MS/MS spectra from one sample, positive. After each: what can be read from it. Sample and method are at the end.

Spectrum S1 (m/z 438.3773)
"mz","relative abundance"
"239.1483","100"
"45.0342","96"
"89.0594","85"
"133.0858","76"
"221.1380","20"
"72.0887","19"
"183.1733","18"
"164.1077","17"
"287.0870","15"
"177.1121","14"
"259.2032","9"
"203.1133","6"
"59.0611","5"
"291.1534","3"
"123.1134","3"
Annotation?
[M+NH4]+ of C23H48O6; a weak lead is 2-[2-[2-[2-(2-tridecoxyethoxy)ethoxy]ethoxy]ethoxy]ethanol, CCCCCCCCCCCCCOCCOCCOCCOCCOCCO or something close to it. Estimated probability 0.51.
Assigned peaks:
  45.0342 C2H5O+
  164.1077 C10H14NO+
  183.1733 C12H23O+
  239.1483 C10H23O6+ (C13H29N lost)
Candidates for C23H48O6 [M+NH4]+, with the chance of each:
  2-[2-[2-[2-(2-tridecoxyethoxy)ethoxy]ethoxy]ethoxy]ethanol, CCCCCCCCCCCCCOCCOCCOCCOCCOCCO, p=0.35
  CCCCCCCCCCCC(C)OCCOCCOCCOCCOCCO (in silico), p=0.05
  other, p=0.60

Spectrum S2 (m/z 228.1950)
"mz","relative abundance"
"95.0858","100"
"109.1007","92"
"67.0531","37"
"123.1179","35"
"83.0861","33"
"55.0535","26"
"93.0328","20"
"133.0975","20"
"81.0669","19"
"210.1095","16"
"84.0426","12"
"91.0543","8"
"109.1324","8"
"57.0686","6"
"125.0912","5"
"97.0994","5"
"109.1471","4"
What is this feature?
The ion is C13H26NO2+. This scan alone may not settle the call. Estimated probability 0.98.
Assigned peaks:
  55.0535 C4H7+ (C9H19NO2 lost)
  83.0861 C6H11+ (C7H15NO2 lost)
  91.0543 C7H7+ (C6H19NO2 lost)
  93.0328 C6H5O+ (C7H21NO lost)
  95.0858 C7H11+ (C6H15NO2 lost)
  109.1007 C8H13+ (C5H13NO2 lost)

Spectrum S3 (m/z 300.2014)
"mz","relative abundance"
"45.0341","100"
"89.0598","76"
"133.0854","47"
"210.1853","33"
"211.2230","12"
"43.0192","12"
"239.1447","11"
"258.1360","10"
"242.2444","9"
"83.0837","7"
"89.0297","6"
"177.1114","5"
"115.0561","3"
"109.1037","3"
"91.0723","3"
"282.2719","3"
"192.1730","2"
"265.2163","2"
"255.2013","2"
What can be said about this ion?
Likely Hexaethylene glycol, OCCOCCOCCOCCOCCOCCO (C12H26O7, [M+NH4]+). Estimated probability 0.87.
Assigned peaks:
  45.0341 C2H5O+
  89.0598 C4H9O2+ (piece *CCOCCO)
  133.0854 C6H13O3+ (piece *CCOCCOCCO)
Candidates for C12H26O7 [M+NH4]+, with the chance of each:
  Hexaethylene glycol, OCCOCCOCCOCCOCCOCCO, p=0.87
  other, p=0.13

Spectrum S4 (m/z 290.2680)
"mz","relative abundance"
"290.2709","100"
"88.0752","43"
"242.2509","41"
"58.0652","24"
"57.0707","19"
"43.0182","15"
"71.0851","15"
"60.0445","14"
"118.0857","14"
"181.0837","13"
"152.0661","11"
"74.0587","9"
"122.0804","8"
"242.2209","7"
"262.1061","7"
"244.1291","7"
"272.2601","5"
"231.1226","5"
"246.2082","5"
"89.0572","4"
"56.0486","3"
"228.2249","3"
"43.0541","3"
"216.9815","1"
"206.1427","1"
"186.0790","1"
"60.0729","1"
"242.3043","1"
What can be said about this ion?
Low-mass fragments fit 122.0804 C4H12NO3+, 118.0857 C5H12NO2+, 88.0752 C4H10NO+, 71.0851 C5H11+, 60.0445 C2H6NO+, 58.0652 C3H8N+, 57.0707 C4H9+, 56.0486 C3H6N+, 43.0541 C3H7+, 43.0182 C2H3O+.

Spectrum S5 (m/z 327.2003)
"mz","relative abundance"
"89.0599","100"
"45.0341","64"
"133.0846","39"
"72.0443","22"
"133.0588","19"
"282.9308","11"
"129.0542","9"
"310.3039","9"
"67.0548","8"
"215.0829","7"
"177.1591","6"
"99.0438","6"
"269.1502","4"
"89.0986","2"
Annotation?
[M+H]+ of C14H30O8; best candidate, uncertain: heptaethylene glycol, OCCOCCOCCOCCOCCOCCOCCO. This spectrum alone may not be enough to confirm it. Estimated probability 0.60.
Assigned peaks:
  45.0341 C2H5O+
  67.0548 C5H7+
  89.0599 C4H9O2+
  99.0438 C5H7O2+
  129.0542 C6H9O3+ (C8H22O5 lost)
Candidates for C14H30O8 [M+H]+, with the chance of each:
  heptaethylene glycol, OCCOCCOCCOCCOCCOCCOCCO, p=0.60
  other, p=0.40

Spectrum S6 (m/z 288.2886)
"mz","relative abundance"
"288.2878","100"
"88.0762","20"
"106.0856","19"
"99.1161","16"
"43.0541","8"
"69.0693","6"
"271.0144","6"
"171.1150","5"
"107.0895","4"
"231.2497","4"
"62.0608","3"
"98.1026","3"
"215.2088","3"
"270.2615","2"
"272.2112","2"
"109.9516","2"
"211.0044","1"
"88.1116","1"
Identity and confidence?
C17H38NO2+; most likely C17H37NO2 as [M+H]+. No structure assigned. Estimated probability 0.84.
Assigned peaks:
  43.0541 C3H7+
  62.0608 C2H8NO+
  69.0693 C5H9+
  88.0762 C4H10NO+
  99.1161 C7H15+ (C10H23NO2 lost)
  106.0856 C4H12NO2+ (C13H26 lost)
  288.2878 C17H38NO2+ precursor
Candidates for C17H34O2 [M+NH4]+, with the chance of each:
  FA 17:0, CCCCCCCCCCCCCCCCC(=O)O, p=0.19
  Methyl hexadecanoate, CCCCCCCCCCCCCCCC(=O)OC, p=0.07
  other, p=0.74

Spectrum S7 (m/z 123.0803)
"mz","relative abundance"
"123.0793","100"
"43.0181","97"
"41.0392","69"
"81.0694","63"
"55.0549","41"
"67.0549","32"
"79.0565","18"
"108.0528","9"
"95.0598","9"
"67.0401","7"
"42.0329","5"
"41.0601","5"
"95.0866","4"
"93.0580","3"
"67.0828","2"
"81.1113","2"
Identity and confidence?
Mass differences fit C2H2O to 81.0694. Tentative formulas, best first: C8H11O+, score 0.81. Top candidate: [M+H]+ of C8H10O. If C8H11O+: fragments: 81.0694 C6H9+, 67.0549 C5H7+, 55.0549 C4H7+, 43.0181 C2H3O+, 41.0392 C3H5+.

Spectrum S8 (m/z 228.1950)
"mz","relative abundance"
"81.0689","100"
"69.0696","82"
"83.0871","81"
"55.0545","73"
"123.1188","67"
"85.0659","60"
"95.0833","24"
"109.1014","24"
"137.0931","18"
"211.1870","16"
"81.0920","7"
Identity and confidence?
The ion is C13H26NO2+. This scan alone may not settle the call. Estimated probability 0.98.
Assigned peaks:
  55.0545 C4H7+ (C9H19NO2 lost)
  69.0696 C5H9+ (C8H17NO2 lost)
  81.0689 C6H9+ (C7H17NO2 lost)
  109.1014 C8H13+ (C5H13NO2 lost)

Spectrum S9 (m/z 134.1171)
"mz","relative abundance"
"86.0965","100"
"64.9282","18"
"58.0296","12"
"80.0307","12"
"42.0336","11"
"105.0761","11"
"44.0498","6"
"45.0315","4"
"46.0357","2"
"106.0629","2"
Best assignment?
C6H16NO2+; most likely C6H15NO2 as [M+H]+. No structure assigned. Estimated probability 0.88.
Assigned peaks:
  42.0336 C2H4N+ (C4H12O2 lost)
  44.0498 C2H6N+ (C4H10O2 lost)
  58.0296 C2H4NO+ (C4H12O lost)
  86.0965 C5H12N+ (CH4O2 lost)

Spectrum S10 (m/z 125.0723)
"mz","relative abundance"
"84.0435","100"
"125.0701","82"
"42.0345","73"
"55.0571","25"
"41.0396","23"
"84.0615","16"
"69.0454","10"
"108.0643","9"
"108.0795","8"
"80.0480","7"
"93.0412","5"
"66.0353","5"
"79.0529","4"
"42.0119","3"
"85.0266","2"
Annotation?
Low-mass fragments fit 69.0454 C3H5N2+, 42.0345 C2H4N+, 41.0396 C3H5+.

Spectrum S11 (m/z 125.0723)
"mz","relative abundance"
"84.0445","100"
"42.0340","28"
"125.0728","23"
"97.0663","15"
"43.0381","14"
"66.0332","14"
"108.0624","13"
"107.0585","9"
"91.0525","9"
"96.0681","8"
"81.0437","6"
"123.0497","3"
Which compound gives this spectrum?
Low-mass fragments fit 84.0445 C4H6NO+, 66.0332 C4H4N+, 42.0340 C2H4N+.

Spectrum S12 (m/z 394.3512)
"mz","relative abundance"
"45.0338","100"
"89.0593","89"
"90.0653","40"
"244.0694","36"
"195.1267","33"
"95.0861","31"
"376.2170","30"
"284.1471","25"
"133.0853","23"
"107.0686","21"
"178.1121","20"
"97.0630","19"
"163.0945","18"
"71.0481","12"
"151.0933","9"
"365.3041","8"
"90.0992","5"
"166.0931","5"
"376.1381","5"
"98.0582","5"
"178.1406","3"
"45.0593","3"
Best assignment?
Tentative composition C21H48NO5+. This spectrum alone may not be enough to confirm it. Estimated probability 0.62.
Assigned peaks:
  45.0338 C2H5O+
  71.0481 C4H7O+
  95.0861 C7H11+

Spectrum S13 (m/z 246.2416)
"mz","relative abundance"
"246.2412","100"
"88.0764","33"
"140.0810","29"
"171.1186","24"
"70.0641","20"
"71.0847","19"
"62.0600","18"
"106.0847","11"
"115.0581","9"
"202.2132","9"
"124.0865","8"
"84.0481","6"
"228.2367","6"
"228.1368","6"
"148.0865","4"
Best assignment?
The ion is C14H32NO2+.

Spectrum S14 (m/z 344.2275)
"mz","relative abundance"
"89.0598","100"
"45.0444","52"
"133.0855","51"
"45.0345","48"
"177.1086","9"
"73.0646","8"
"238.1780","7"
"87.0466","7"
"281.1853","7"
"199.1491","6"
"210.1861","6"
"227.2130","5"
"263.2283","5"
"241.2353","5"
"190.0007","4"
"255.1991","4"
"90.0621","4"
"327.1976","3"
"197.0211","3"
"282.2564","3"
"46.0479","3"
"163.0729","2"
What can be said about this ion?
Low-mass fragments fit 89.0598 C4H9O2+.

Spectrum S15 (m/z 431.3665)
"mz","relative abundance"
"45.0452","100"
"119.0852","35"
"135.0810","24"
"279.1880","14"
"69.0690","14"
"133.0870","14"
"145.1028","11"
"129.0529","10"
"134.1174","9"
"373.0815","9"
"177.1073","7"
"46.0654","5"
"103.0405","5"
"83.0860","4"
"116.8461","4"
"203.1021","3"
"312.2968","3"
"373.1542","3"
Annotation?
Low-mass fragments fit 135.0810 C9H11O+, 134.1174 C6H16NO2+, 119.0852 C9H11+, 69.0690 C5H9+, 46.0654 C2H8N+.

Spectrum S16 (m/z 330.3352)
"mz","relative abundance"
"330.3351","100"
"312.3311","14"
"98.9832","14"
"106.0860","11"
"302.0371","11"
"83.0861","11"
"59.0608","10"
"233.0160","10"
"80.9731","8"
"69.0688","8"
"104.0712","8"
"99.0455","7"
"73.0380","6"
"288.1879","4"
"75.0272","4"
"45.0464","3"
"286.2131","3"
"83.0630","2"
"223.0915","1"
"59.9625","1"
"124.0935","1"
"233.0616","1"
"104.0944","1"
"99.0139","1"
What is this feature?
Low-mass fragments fit 106.0860 C4H12NO2+, 104.0712 C4H10NO2+, 83.0861 C6H11+, 69.0688 C5H9+, 59.0608 C2H7N2+.

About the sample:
Species: Homo sapiens
Instrument: 6545 Q-TOF LC/MS
Dataset: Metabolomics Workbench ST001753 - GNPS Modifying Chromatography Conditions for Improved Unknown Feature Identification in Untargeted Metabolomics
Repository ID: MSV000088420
